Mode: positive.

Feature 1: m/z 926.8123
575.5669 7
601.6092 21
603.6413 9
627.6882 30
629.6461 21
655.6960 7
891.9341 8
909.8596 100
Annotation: Ion formula probably C59H106NO6+. What was isolated is the M+2 isotope of that ion. Observed at 28.0 min.

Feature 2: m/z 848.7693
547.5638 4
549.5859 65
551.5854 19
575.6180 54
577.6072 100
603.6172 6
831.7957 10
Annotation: Composition C53H102NO6+; not identified further. A better scan would help confirm this. Observed at 28.0 min.

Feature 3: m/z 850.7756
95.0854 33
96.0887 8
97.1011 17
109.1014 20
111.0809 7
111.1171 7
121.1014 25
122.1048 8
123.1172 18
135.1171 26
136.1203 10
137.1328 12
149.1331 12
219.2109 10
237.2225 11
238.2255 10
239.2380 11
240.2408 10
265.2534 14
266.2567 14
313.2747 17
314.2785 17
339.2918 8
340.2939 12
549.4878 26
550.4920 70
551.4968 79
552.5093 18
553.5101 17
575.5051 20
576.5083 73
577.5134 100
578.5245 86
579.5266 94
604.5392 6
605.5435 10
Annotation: Composition C53H102NO6+; not identified further. What was isolated is the M+2 isotope of that ion. Observed at 28.0 min.

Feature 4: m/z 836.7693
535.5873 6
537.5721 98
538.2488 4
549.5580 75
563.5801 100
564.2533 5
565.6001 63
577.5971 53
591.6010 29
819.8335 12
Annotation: Ion formula probably C52H102NO6+. A better scan would help confirm this. Observed at 28.0 min.

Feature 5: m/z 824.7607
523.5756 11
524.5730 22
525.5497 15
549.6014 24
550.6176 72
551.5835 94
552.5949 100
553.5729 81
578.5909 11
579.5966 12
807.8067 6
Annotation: Ion formula probably C51H100NO6+. What was isolated is the M+2 isotope of that ion. Observed at 28.1 min.

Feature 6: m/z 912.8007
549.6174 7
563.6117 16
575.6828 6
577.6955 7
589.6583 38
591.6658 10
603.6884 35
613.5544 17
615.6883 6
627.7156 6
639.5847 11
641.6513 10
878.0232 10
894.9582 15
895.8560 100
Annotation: Ion formula probably C58H106NO6+. Observed at 28.1 min.

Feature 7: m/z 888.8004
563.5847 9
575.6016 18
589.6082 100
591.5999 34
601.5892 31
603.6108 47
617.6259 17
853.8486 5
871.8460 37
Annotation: Ion formula probably C56H106NO6+. A better scan would help confirm this. Observed at 28.1 min.

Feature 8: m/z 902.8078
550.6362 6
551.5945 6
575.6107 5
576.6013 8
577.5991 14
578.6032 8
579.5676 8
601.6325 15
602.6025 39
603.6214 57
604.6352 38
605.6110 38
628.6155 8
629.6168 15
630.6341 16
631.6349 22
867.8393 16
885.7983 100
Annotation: Ion formula probably C57H106NO6+. What was isolated is the M+2 isotope of that ion. Observed at 28.1 min.

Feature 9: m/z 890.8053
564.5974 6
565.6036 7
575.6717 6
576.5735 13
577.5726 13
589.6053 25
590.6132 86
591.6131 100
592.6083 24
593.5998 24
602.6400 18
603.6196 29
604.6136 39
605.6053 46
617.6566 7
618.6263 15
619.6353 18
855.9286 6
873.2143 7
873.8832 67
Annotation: Ion formula probably C56H106NO6+. What was isolated is the M+2 isotope of that ion. Observed at 28.1 min.

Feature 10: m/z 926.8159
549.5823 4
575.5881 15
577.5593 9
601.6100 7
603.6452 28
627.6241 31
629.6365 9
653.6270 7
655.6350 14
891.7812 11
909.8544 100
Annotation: Ion formula probably C59H108NO6+. Much of the strong signal is not assigned to this ion. Observed at 28.2 min.

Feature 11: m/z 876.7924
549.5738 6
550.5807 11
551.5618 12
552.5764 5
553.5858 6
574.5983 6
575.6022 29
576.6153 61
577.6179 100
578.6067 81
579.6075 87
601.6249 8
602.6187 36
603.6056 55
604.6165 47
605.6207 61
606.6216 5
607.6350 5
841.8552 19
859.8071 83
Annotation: Ion formula probably C55H104NO6+. What was isolated is the M+2 isotope of that ion. Observed at 28.2 min.

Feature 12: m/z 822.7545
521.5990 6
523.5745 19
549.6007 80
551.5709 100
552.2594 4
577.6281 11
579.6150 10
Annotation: Ion formula probably C51H100NO6+. A better scan would help confirm this. Observed at 28.2 min.

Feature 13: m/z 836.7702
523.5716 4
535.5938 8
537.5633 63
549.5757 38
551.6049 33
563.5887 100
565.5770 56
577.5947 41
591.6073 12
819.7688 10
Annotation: Composition C52H102NO6+; not identified further. A better scan would help confirm this. Observed at 28.2 min.

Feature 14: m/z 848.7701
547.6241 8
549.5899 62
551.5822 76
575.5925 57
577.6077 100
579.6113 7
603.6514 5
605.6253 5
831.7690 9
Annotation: Composition C53H102NO6+; not identified further. A better scan would help confirm this. Observed at 28.2 min.

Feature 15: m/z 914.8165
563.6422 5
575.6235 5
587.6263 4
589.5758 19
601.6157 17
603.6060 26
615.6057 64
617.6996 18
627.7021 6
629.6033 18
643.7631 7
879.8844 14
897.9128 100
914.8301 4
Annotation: Ion formula probably C58H108NO6+. Observed at 28.2 min.

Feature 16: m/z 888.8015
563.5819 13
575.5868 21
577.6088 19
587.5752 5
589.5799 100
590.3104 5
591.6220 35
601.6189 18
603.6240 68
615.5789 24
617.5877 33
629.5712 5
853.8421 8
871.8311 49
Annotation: Ion formula probably C56H106NO6+. Observed at 28.3 min.

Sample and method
Source: Homo sapiens
Instrument: LTQ Orbitrap Velos
Sample: time: 72 h; method: positive ion mode lipidomics, LC-MS/MS; treatment: vehicle (DMSO); strain: Huh7 cell line; material: cultured cells (lipid extract)
Data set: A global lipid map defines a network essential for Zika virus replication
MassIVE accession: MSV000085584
